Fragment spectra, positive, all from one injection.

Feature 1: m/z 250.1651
232.1542; 1000 (C11H22NO4+) | 228.9136; 165 | 233.1573; 158 | 250.1689; 132 | 222.0433; 126 | 226.9545; 110 | 214.1435; 96 (C11H20NO3+) | 176.0916; 96 (C7H14NO4+) | 114.0663; 90 | 200.9184; 82 | 240.0541; 72 | 246.9241; 66 | 218.9297; 60 | 203.9392; 58 | 134.0327; 56 | 232.1328; 50 | 178.0556; 49 | 208.9468; 49 | 136.0634; 47 | 104.1085; 46 | 229.0781; 41
Annotation: Ion C11H24NO5+, likely [M+H]+ of C11H23NO5; structure open. Estimated probability 0.82. It comes off at 33 s.
Structure candidates for C11H23NO5 [M+H]+, most likely first: 1-butyl-2,6-bis(hydroxymethyl)piperidine-3,4,5-triol, CCCCN1C(CO)C(O)C(O)C(O)C1CO: 22% | not listed: 78%

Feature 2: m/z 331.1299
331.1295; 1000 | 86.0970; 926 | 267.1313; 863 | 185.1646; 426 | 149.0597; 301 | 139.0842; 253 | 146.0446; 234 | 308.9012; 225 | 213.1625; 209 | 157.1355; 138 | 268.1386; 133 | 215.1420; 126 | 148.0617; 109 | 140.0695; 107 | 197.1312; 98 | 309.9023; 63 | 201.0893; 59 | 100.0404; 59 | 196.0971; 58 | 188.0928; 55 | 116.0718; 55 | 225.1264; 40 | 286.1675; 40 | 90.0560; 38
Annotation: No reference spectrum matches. No formula scored well. Low-mass fragments fit 148.0617 C6H6N5+, 86.0970 C5H12N+. It comes off at 34 s.

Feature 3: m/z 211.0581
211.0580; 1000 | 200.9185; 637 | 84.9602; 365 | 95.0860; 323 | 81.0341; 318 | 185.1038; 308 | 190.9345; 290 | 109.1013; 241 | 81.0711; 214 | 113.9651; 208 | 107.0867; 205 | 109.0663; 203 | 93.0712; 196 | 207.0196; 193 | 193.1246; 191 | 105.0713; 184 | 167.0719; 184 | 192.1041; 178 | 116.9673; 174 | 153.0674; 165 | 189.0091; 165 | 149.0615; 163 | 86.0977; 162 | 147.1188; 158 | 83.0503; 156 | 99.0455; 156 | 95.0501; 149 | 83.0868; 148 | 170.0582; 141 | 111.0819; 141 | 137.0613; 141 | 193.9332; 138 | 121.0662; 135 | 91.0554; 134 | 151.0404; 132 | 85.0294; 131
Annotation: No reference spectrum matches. No formula scored well. Low-mass fragments fit 81.0341 C5H5O+. It comes off at 34 s.

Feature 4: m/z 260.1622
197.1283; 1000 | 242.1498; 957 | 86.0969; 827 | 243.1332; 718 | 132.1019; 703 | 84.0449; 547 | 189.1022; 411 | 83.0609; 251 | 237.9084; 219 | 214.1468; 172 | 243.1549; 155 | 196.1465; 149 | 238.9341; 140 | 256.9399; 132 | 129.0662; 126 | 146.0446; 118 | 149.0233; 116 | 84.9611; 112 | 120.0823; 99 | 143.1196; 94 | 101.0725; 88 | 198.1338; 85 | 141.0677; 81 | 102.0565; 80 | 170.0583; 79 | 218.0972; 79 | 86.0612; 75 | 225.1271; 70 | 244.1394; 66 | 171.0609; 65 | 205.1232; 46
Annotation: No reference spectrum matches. No formula scored well. Precursor loses CH2O2 + H2O to 196.1465. Low-mass fragments fit 132.1019 C6H14NO2+, 129.0662 C5H9N2O2+, 86.0969 C5H12N+, 84.0449 C4H6NO+, 83.0609 C4H7N2+. It comes off at 35 s.

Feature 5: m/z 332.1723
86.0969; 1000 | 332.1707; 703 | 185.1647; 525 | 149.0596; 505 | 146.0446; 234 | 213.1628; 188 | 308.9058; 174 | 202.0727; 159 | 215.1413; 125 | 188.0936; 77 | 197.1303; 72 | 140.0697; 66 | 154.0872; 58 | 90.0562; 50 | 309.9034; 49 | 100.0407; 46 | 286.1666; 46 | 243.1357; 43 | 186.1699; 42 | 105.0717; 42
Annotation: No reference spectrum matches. No formula scored well. Low-mass fragments fit 86.0969 C5H12N+. It comes off at 36 s.

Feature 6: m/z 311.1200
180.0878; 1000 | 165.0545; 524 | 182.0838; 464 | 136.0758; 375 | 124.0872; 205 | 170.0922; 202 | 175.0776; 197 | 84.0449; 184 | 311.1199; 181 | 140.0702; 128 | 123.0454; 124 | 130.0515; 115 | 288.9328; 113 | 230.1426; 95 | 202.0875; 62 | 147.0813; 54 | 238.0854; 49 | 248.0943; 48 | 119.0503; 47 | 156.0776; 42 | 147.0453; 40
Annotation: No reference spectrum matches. No formula scored well. Low-mass fragments fit 136.0758 C8H10NO+, 84.0449 C4H6NO+. It comes off at 37 s.

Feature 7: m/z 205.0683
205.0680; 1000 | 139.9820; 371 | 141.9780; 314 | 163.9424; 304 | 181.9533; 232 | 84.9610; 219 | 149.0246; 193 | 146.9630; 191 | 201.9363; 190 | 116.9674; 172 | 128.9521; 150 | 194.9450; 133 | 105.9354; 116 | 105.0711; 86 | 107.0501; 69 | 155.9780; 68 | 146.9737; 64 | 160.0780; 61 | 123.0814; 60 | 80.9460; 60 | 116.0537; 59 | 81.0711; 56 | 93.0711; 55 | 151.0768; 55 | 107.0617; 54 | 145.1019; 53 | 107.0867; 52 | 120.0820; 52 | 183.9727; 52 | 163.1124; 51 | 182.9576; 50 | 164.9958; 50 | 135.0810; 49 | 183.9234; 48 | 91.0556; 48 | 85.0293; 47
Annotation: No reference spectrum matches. No formula scored well. Low-mass fragments fit 145.1019 C11H13+. It comes off at 42 s.

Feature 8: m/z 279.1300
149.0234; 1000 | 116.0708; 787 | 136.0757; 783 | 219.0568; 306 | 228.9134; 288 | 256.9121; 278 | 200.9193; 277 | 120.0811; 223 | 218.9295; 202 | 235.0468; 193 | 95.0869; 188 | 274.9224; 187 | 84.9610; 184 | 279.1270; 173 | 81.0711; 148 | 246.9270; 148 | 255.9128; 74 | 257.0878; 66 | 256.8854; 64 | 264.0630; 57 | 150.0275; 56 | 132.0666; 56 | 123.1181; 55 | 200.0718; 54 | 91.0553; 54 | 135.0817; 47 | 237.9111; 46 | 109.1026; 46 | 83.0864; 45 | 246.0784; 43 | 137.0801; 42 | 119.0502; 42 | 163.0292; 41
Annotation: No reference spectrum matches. No formula scored well. Low-mass fragments fit 136.0757 C8H10NO+, 120.0811 C8H10N+, 116.0708 C5H10NO2+. It comes off at 44 s.

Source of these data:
Study organism: Homo sapiens
Acquired on: Q Exactive
Preparation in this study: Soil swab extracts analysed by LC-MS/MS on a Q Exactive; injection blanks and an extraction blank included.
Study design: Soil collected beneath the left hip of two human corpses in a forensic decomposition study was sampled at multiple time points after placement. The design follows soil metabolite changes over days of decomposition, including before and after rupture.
Setting: pine forest
Time: 16 days since placement
Material: soil beneath corpse left hip
Treatment: corpse decomposition
Health: post rupture
Project: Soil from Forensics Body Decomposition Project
